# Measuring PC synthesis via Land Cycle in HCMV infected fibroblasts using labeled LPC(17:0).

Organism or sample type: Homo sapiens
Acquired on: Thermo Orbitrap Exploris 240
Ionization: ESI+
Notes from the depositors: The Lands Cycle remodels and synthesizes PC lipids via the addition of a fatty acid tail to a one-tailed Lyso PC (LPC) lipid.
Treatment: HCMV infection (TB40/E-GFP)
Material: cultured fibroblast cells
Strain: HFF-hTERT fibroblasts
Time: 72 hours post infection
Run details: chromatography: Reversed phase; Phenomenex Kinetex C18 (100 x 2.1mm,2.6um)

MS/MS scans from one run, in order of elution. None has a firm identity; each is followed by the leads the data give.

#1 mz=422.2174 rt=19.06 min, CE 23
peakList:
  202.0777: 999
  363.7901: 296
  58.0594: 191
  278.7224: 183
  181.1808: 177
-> Best ion formula, uncertain: C22H32NO7+. A better scan would help confirm this. Estimated probability 0.77.

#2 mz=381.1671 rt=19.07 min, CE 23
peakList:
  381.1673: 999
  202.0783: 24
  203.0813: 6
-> Best ion formula, uncertain: C21H26NaO5+. This ion alone may not settle the call. Estimated probability 0.81.

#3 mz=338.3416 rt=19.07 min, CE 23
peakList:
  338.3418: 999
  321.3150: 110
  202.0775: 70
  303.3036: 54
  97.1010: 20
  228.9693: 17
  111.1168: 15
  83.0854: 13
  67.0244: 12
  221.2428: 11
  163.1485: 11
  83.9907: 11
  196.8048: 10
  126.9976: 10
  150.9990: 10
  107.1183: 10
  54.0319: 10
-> Precursor loses NH3 to 321.3150, H2O + NH3 to 303.3036. Ion formula C22H44NO+; adduct and structure open. A better scan would help confirm this. Estimated probability 0.97.

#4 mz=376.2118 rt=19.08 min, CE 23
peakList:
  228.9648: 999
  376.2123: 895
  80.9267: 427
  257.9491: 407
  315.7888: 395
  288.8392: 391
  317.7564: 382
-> Best ion formula, uncertain: C21H30NO5+. A better scan would help confirm this. Much of the strong signal is not assigned to this ion.

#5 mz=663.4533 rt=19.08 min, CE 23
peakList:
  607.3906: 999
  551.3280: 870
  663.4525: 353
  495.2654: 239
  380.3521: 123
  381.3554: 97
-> Precursor loses C4H8 to 607.3906. [M+H]+ of C42H63O4P, probably Tris(2,4-di-tert-butylphenyl)phosphate, CC(C)(C)c1ccc(OP(=O)(Oc2ccc(C(C)(C)C)cc2C(C)(C)C)Oc2ccc(C(C)(C)C)cc2C(C)(C)C)c(C(C)(C)C)c1. Class: Organic phosphoric acids and derivatives. Estimated probability 0.78.
Possible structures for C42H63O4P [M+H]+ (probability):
Tris(2,4-di-tert-butylphenyl)phosphate, CC(C)(C)c1ccc(OP(=O)(Oc2ccc(C(C)(C)C)cc2C(C)(C)C)Oc2ccc(C(C)(C)C)cc2C(C)(C)C)c(C(C)(C)C)c1 0.78
none of these 0.22

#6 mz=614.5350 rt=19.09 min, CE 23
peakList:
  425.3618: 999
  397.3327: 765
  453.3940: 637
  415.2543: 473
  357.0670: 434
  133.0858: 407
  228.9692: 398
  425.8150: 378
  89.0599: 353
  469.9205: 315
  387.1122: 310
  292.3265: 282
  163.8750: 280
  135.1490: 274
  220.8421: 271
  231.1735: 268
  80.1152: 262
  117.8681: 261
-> Assigned ions: 453.3940 C28H53O4+, 425.3618 C26H49O4+, 231.1735 C16H23O+. Likely formula C36H68O6 ([M+NH4]+, ion C36H72NO6+). Much of the strong signal is not assigned to this ion.

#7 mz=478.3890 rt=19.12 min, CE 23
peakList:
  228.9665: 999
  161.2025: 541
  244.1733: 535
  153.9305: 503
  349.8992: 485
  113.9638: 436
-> Best ion formula, uncertain: C29H52NO4+. A better scan would help confirm this. Much of the strong signal is not assigned to this ion. The spectrum may be mixed.

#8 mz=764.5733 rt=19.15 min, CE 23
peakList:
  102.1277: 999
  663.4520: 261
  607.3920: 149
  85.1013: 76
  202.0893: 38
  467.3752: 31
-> Unknown.

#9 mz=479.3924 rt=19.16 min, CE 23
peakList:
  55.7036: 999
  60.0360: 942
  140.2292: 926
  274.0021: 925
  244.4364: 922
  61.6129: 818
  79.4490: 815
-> Best ion formula, uncertain: C29H52NO4+. The selected precursor is its M+1 isotope peak. The spectrum may be mixed.

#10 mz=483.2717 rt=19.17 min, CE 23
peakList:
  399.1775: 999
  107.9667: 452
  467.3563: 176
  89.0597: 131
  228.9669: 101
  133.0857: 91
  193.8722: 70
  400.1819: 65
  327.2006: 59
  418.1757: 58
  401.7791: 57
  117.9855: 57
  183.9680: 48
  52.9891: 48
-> Not annotated.

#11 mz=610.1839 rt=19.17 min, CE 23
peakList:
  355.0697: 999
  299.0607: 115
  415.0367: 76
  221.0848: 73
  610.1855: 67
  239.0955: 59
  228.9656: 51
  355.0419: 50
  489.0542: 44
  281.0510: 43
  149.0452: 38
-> Reads as siloxane background ion. Estimated probability 0.95.

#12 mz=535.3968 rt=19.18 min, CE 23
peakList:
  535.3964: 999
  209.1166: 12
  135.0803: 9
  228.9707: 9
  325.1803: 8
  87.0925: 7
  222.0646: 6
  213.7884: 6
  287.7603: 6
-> Best ion formula, uncertain: C30H56NaO6+. This ion alone may not settle the call.

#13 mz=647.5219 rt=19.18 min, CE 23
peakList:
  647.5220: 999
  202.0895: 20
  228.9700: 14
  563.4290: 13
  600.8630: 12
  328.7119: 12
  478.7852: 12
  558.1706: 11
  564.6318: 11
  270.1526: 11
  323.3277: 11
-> Ion formula C38H72NaO6+; adduct and structure open. This ion alone may not settle the call.

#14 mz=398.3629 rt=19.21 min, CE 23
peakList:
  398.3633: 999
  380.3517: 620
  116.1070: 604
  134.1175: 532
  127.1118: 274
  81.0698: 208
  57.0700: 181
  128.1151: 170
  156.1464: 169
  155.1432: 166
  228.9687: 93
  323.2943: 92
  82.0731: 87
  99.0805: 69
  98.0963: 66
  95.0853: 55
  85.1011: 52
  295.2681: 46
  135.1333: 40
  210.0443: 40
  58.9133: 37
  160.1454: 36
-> Precursor loses H2O to 380.3517. Main product ions: 380.3517 C24H46NO2+, 134.1175 C6H16NO2+, 116.1070 C6H14NO+. Tentatively the lipid FA 18:1 amide of diisopropanolamine (C24H47NO3, [M+H]+). Estimated probability 0.58. The spectrum may be mixed.

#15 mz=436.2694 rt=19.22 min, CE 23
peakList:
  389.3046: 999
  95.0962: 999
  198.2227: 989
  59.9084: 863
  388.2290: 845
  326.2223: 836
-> Best ion formula, uncertain: C24H38NO6+. A better scan would help confirm this. Much of the strong signal is not assigned to this ion.

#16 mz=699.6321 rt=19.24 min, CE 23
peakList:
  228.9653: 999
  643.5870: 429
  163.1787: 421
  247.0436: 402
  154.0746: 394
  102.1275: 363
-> Best ion formula, uncertain: C42H84NO6+. The selected precursor is its M+1 isotope peak.

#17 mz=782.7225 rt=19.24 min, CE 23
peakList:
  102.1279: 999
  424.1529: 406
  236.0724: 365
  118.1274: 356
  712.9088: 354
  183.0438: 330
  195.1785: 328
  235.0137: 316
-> Ion formula C48H96NO6+; adduct and structure open.

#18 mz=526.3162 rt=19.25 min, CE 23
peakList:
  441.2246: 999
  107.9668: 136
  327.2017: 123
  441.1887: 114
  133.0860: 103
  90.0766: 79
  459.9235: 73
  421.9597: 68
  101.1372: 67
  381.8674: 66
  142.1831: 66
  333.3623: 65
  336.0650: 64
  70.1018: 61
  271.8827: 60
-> No confident match or formula.

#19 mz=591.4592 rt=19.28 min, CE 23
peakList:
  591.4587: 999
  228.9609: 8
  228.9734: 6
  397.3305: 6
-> Ion formula C34H64NaO6+; adduct and structure open. A better scan would help confirm this.
